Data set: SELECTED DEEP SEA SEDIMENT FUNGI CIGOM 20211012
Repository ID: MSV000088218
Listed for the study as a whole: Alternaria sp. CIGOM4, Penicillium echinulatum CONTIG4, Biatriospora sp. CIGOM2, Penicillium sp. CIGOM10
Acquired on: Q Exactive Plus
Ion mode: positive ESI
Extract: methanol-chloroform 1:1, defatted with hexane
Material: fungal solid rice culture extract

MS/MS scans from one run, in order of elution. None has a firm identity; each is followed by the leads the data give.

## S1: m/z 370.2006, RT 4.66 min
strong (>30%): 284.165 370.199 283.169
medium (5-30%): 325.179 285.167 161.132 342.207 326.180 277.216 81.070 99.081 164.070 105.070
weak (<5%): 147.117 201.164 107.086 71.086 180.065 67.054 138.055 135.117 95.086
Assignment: Precursor loses CH3NO to 325.179. Formula candidates: C22H28NO4+ 0.74. The first would be C22H27NO4 as [M+H]+. Under C22H28NO4+: fragments: 342.207 C21H28NO3+, 325.179 C21H25O3+, 284.165 C18H22NO2+, 283.169 C19H23O2+, 201.164 C15H21+, 164.070 C9H10NO2+, 147.117 C11H15+, 107.086 C8H11+, 105.070 C8H9+, 99.081 C6H11O+, 81.070 C6H9+, 71.086 C5H11+. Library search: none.

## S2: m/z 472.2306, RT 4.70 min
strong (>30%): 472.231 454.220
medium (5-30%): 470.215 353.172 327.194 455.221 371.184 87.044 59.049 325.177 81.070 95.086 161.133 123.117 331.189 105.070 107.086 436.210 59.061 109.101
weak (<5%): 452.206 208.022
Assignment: Tentative composition C24H35NNaO7+. (p = 0.88).
Fragment ions: 59.049 C3H7O+; 81.070 C6H9+; 87.044 C4H7O2+; 95.086 C7H11+; 105.070 C8H9+; 107.086 C8H11+; 109.101 C8H13+; 123.117 C9H15+; 208.022 C7H7NNaO5+; 325.177 C19H26NaO3+ (C5H9NO4 lost); 327.194 C19H28NaO3+ (C5H7NO4 lost); 331.189 C18H28NaO4+ (C6H7NO3 lost); 353.172 C20H26NaO4+ (C4H9NO3 lost); 371.184 C20H28NaO5+ (C4H7NO2 lost); 454.220 C24H33NNaO6+ (H2O lost); 472.231 precursor

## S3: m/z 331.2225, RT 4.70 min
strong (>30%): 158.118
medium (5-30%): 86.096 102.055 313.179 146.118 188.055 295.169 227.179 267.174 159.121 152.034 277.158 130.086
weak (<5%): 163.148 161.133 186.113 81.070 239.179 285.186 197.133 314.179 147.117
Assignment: Likely formula C16H30N2O5 ([M+H]+, ion C16H31N2O5+). Likely class: Carboxylic acids and derivatives. (p = 0.79).
Fragment ions: 86.096 C5H12N+; 102.055 C4H8NO2+; 130.086 C6H12NO2+; 146.118 C7H16NO2+ (C9H15NO3 lost); 152.034 C7H6NO3+ (C9H25NO2 lost); 158.118 C8H16NO2+ (C8H15NO3 lost); 163.148 C12H19+ (C4H12N2O5 lost); 188.055 C7H10NO5+ (C9H21N lost)

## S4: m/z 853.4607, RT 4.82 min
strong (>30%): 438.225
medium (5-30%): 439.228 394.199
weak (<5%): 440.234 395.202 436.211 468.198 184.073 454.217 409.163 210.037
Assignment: Likely formula C24H33NO5 ([2M+Na]+, ion C48H66N2NaO10+). Another ion of the same compound would help confirm this. (p = 0.88).
Fragment ions: 394.199 C22H29NNaO4+; 438.225 C24H33NNaO5+

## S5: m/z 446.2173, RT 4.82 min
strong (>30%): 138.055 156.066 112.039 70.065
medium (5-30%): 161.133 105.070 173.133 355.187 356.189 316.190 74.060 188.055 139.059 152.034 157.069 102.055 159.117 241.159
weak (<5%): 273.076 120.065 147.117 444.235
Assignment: Tentative composition C24H32NO7+. (p = 0.61).
Fragment ions: 70.065 C4H8N+; 74.060 C3H8NO+; 102.055 C4H8NO2+; 105.070 C8H9+; 112.039 C5H6NO2+; 120.065 C4H10NO3+; 138.055 C7H8NO2+; 147.117 C11H15+; 152.034 C7H6NO3+; 156.066 C7H10NO3+; 173.133 C13H17+; 188.055 C7H10NO5+; 241.159 C17H21O+; 273.076 C15H13O5+ (C9H19NO2 lost); 316.190 C19H26NO3+ (C5H6O4 lost)

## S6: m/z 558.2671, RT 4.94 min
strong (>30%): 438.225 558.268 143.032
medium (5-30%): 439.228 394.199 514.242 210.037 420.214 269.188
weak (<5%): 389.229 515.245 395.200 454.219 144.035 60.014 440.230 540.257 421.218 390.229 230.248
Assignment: Tentative composition C28H41NNaO9+. (p = 0.70).
Fragment ions: 143.032 C4H8NaO4+; 210.037 C7H9NNaO5+; 269.188 C17H26NaO+; 389.229 C21H34NaO5+ (C7H7NO4 lost); 394.199 C22H29NNaO4+ (C6H12O5 lost); 420.214 C24H31NNaO4+ (C4H10O5 lost); 438.225 C24H33NNaO5+ (C4H8O4 lost); 514.242 C26H37NNaO8+ (C2H4O lost); 558.268 precursor

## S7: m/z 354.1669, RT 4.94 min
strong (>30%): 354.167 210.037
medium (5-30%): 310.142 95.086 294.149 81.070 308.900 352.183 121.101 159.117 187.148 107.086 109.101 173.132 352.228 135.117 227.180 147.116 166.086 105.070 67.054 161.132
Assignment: Likely formula C19H25NO4 ([M+Na]+, ion C19H25NNaO4+). Another ion of the same compound would help confirm this. (p = 0.85).
Fragment ions: 67.054 C5H7+; 81.070 C6H9+; 95.086 C7H11+; 105.070 C8H9+; 107.086 C8H11+; 109.101 C8H13+; 121.101 C9H13+; 135.117 C10H15+; 147.116 C11H15+; 166.086 C9H12NO2+ (C10H13NaO2 lost); 173.132 C13H17+ (C6H8NNaO4 lost); 187.148 C14H19+ (C5H6NNaO4 lost); 227.180 C17H23+ (C2H2NNaO4 lost); 294.149 C19H20NO2+ (H5NaO2 lost); 310.142 C17H21NNaO3+ (C2H4O lost); 354.167 precursor

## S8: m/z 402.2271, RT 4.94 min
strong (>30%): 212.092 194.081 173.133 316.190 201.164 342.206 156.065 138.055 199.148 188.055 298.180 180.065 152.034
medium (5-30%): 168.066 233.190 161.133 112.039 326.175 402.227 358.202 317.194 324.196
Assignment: Likely formula C23H31NO5 ([M+H]+, ion C23H32NO5+). (p = 0.81).
Fragment ions: 112.039 C5H6NO2+; 138.055 C7H8NO2+; 152.034 C7H6NO3+; 156.065 C7H10NO3+; 168.066 C8H10NO3+; 173.133 C13H17+; 180.065 C9H10NO3+; 188.055 C7H10NO5+; 194.081 C10H12NO3+; 199.148 C15H19+; 201.164 C15H21+; 212.092 C10H14NO4+ (C13H18O lost); 233.190 C16H25O+ (C7H7NO4 lost); 298.180 C19H24NO2+ (C4H8O3 lost); 316.190 C19H26NO3+ (C4H6O2 lost); 324.196 C21H26NO2+ (C2H6O3 lost); 326.175 C20H24NO3+ (C3H8O2 lost); 342.206 C21H28NO3+ (C2H4O2 lost); 358.202 C21H28NO4+ (C2H4O lost); 402.227 precursor
